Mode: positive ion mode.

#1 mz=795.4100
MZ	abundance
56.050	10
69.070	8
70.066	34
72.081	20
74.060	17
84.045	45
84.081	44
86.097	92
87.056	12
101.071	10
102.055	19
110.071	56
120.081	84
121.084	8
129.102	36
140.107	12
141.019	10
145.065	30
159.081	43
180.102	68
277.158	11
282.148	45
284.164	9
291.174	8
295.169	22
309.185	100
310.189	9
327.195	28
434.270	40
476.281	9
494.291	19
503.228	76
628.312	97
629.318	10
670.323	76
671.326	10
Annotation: Small ions: 141.019 C6H5O4+, 129.102 C6H13N2O+, 120.081 C8H10N+, 110.071 C5H8N3+, 102.055 C4H8NO2+, 101.071 C4H9N2O+, 87.056 C3H7N2O+, 86.097 C5H12N+, 84.081 C5H10N+, 84.045 C4H6NO+, 74.060 C3H8NO+, 72.081 C4H10N+, 70.066 C4H8N+, 69.070 C5H9+, 56.050 C3H6N+. Commonly read as 120.081 (phenylalanine immonium), 110.071 (histidine immonium), 86.097 (leucine or isoleucine immonium), though other structures fit. tR 4.1 min.

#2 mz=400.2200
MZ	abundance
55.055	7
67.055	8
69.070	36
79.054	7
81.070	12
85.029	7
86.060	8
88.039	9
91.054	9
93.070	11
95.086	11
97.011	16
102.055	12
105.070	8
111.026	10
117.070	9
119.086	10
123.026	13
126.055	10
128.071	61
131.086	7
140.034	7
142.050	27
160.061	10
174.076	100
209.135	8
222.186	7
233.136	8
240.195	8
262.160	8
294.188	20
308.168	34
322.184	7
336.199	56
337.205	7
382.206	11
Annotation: Small ions: 142.050 C6H8NO3+, 140.034 C6H6NO3+, 131.086 C10H11+, 128.071 C6H10NO2+, 126.055 C6H8NO2+, 119.086 C9H11+, 117.070 C9H9+, 105.070 C8H9+, 102.055 C4H8NO2+, 95.086 C7H11+, 93.070 C7H9+, 91.054 C7H7+, 88.039 C3H6NO2+, 86.060 C4H8NO+, 85.029 C4H5O2+, 81.070 C6H9+, 79.054 C6H7+, 69.070 C5H9+, 67.055 C5H7+, 55.055 C4H7+. tR 4.1 min.

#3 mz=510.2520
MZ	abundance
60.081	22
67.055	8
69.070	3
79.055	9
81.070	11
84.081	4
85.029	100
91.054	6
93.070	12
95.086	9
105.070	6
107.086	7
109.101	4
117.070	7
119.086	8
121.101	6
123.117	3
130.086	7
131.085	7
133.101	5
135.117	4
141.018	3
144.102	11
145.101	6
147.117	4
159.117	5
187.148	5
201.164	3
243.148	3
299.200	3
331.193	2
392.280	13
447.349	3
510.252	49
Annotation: Tentative formulas, best first: C26H40NO7S+ (score 0.80, explains 100%). Under C26H40NO7S+: main product ions: 392.280 C23H38NO4+, 187.148 C14H19+, 159.117 C12H15+, 145.101 C11H13+, 144.102 C7H14NO2+, 133.101 C10H13+, 131.085 C10H11+, 130.086 C6H12NO2+, 121.101 C9H13+, 119.086 C9H11+, 117.070 C9H9+, 109.101 C8H13+, 107.086 C8H11+, 105.070 C8H9+, 95.086 C7H11+, 93.070 C7H9+, 91.054 C7H7+, 85.029 C4H5O2+, 81.070 C6H9+, 79.055 C6H7+, 67.055 C5H7+, 60.081 C3H10N+. tR 4.2 min.

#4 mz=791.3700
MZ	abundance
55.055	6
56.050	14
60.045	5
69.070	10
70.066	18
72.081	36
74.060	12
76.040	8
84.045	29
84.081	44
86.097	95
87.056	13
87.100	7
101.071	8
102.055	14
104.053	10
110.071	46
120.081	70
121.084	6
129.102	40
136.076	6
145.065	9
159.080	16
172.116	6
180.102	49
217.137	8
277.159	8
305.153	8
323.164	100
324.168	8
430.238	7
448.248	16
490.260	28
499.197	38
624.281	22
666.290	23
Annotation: Small ions: 136.076 C8H10NO+, 129.102 C6H13N2O+, 120.081 C8H10N+, 110.071 C5H8N3+, 102.055 C4H8NO2+, 101.071 C4H9N2O+, 87.056 C3H7N2O+, 86.097 C5H12N+, 84.081 C5H10N+, 84.045 C4H6NO+, 76.040 C2H6NO2+, 74.060 C3H8NO+, 72.081 C4H10N+, 70.066 C4H8N+, 69.070 C5H9+, 60.045 C2H6NO+, 56.050 C3H6N+, 55.055 C4H7+. Commonly read as 120.081 (phenylalanine immonium), 110.071 (histidine immonium), 86.097 (leucine or isoleucine immonium), though other structures fit. tR 4.3 min.

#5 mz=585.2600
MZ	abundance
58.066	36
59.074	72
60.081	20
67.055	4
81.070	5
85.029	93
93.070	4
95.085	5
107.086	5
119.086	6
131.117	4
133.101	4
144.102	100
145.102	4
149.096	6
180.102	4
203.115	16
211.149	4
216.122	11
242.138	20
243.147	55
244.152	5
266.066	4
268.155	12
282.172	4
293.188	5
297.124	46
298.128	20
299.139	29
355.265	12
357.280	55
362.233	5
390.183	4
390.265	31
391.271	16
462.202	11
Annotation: Small ions: 149.096 C10H13O+, 144.102 C7H14NO2+, 119.086 C9H11+, 95.085 C7H11+, 85.029 C4H5O2+, 60.081 C3H10N+, 58.066 C3H8N+. Commonly read as 85.029 (the acylcarnitine marker), though other structures fit. tR 4.3 min.

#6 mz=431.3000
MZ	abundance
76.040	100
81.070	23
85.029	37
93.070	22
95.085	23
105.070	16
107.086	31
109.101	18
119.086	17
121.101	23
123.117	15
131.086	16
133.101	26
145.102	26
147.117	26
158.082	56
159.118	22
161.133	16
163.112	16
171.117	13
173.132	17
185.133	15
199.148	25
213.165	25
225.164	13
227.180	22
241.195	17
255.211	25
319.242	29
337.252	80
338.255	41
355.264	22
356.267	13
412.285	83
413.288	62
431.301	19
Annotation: [M+H-2H2O]+ of C26H43NO6, probably glycohyocholic acid, CC(CCC(=O)NCC(=O)O)C1CCC2C3C(O)C(O)C4CC(O)CCC4(C)C3CCC12C. Likely class: Steroids and steroid derivatives. The selected precursor is its M+1 isotope peak. (p = 0.74). tR 4.3 min.

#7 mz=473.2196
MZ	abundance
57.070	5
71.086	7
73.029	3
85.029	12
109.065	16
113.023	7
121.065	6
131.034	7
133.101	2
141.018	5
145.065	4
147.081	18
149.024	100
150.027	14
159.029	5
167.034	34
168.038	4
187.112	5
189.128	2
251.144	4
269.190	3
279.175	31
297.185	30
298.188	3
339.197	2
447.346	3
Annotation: Small ions: 113.023 C5H5O3+, 109.065 C7H9O+, 85.029 C4H5O2+, 71.086 C5H11+. tR 4.4 min.

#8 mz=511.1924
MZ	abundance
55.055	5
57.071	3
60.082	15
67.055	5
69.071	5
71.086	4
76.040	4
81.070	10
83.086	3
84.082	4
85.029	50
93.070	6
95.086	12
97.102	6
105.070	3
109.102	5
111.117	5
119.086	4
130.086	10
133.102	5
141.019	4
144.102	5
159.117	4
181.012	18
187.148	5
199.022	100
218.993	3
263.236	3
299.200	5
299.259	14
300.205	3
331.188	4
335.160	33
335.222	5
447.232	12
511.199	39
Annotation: C26H32NaO9+; most likely C26H32O9 as [M+Na]+. No structure assigned. Another ion of the same compound would help confirm this. (p = 0.84). tR 4.5 min.
Annotated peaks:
- 511.199 = C26H32NaO9+ precursor
- 199.022 = C6H8NaO6+
- 187.148 = C14H19+
- 181.012 = C6H6NaO5+
- 133.102 = C10H13+
- 119.086 = C9H11+
- 111.117 = C8H15+
- 109.102 = C8H13+
- 97.102 = C7H13+
- 95.086 = C7H11+
- 93.070 = C7H9+
- 85.029 = C4H5O2+
- 81.070 = C6H9+
- 71.086 = C5H11+
- 69.071 = C5H9+
- 67.055 = C5H7+
- 55.055 = C4H7+

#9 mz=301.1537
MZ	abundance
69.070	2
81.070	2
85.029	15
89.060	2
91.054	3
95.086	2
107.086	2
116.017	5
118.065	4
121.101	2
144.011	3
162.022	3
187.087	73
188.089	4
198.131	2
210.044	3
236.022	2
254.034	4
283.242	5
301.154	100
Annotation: Tentative formulas, best first: C17H21N2O3+ (score 0.52, explains 66%). The first would be C17H20N2O3 as [M+H]+. Under C17H21N2O3+: fragment formulas: 187.087 C11H11N2O+, 118.065 C8H8N+, 91.054 C7H7+, 85.029 C4H5O2+. tR 4.7 min.

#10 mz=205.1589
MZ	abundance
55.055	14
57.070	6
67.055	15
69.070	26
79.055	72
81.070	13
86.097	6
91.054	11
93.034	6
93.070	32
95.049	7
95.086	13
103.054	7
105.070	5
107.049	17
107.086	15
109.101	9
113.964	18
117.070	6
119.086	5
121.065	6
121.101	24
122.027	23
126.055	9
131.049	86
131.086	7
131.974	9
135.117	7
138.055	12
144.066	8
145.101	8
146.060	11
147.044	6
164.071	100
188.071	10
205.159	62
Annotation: Ion formula C14H21O+; adduct and structure open. Possibly formed in the source. tR 4.8 min.

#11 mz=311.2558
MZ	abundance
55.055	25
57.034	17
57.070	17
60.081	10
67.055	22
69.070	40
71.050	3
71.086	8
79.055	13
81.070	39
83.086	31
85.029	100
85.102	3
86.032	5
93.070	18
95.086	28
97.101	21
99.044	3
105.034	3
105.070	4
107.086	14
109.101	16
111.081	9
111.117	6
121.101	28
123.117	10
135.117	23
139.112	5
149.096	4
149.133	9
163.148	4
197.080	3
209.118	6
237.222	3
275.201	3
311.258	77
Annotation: Small ions: 111.117 C8H15+, 111.081 C7H11O+, 109.101 C8H13+, 107.086 C8H11+, 97.101 C7H13+, 95.086 C7H11+, 93.070 C7H9+, 85.029 C4H5O2+, 83.086 C6H11+, 81.070 C6H9+, 79.055 C6H7+, 71.086 C5H11+, 69.070 C5H9+, 67.055 C5H7+, 60.081 C3H10N+, 57.070 C4H9+, 57.034 C3H5O+, 55.055 C4H7+. Commonly read as 85.029 (the acylcarnitine marker), though other structures fit. tR 4.9 min.

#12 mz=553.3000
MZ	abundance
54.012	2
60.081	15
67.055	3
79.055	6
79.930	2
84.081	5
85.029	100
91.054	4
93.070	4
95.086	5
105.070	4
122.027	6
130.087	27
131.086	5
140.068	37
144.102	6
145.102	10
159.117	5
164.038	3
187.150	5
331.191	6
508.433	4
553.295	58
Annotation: Small ions: 159.117 C12H15+, 145.102 C11H13+, 144.102 C7H14NO2+, 131.086 C10H11+, 130.087 C6H12NO2+, 95.086 C7H11+, 85.029 C4H5O2+, 84.081 C5H10N+, 79.055 C6H7+, 60.081 C3H10N+. Commonly read as 85.029 (the acylcarnitine marker), though other structures fit. tR 4.9 min.

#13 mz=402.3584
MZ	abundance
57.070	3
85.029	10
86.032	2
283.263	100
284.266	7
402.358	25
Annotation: [M]+ of C23H48NO4; a weak lead is 2-hexadecanoyloxyethyl-bis(2-hydroxyethyl)-methylazanium, CCCCCCCCCCCCCCCC(=O)OCC[N+](C)(CCO)CCO or something close to it. (p = 0.69). tR 5.3 min.
Annotated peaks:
- 402.358 = C23H48NO4+ precursor
- 283.263 = C18H35O2+
- 85.029 = C4H5O2+
Candidates, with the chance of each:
- 2-hexadecanoyloxyethyl-bis(2-hydroxyethyl)-methylazanium, CCCCCCCCCCCCCCCC(=O)OCC[N+](C)(CCO)CCO as [M]+, p=69%
- 2-[2-[2-(methylamino)ethoxy]ethoxy]ethyl hexadecanoate, CCCCCCCCCCCCCCCC(=O)OCCOCCOCCNC as [M+H]+, p=5%
- not listed, p=26%

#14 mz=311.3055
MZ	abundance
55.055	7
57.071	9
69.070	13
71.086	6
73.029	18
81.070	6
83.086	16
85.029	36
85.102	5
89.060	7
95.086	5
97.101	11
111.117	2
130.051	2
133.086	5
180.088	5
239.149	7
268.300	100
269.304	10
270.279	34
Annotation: Best ion formula, uncertain: C19H39N2O+. Another ion of the same compound would help confirm this. (p = 0.55). tR 5.7 min.
Annotated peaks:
- 270.279 = C17H36NO+ loss of C2H3N
- 268.300 = C18H38N+ loss of HNCO
- 97.101 = C7H13+
- 95.086 = C7H11+
- 85.102 = C6H13+
- 83.086 = C6H11+
- 81.070 = C6H9+
- 71.086 = C5H11+
- 69.070 = C5H9+
- 57.071 = C4H9+
- 55.055 = C4H7+

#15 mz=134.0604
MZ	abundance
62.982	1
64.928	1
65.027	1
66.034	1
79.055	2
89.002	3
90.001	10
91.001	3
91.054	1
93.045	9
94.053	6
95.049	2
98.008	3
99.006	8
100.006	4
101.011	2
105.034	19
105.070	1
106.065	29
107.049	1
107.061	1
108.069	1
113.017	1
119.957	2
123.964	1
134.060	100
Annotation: C8H8NO+; most likely C8H7NO as [M+H]+. No structure assigned. (p = 0.72). tR 5.9 min.
Annotated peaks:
- 134.060 = C8H8NO+ precursor
- 106.065 = C7H8N+ loss of CO
- 105.034 = C7H5O+ loss of CH3N
- 79.055 = C6H7+ loss of C2HNO
Candidates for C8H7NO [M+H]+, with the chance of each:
- 2-Oxindole, O=C1Cc2ccccc2N1, p=31%
- Isoindolin-1-one, OC1=NCc2ccccc21, p=10%
- 3-hydroxyindole, Oc1c[nH]c2ccccc12, p=9%
- not listed, p=50%

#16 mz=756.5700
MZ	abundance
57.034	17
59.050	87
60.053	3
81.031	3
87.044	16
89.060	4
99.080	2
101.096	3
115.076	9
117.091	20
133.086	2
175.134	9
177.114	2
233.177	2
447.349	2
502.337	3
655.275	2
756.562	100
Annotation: Small ions: 117.091 C6H13O2+, 115.076 C6H11O2+, 87.044 C4H7O2+, 59.050 C3H7O+, 57.034 C3H5O+. tR 6.4 min.

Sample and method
Organism: Homo sapiens
Instrument: Q Exactive
Sample: method: C18 positive ESI, Q Exactive; clinical group: healthy; material: urine; extract: methanol
Project: Amerindians UrbanizationGradient
Repository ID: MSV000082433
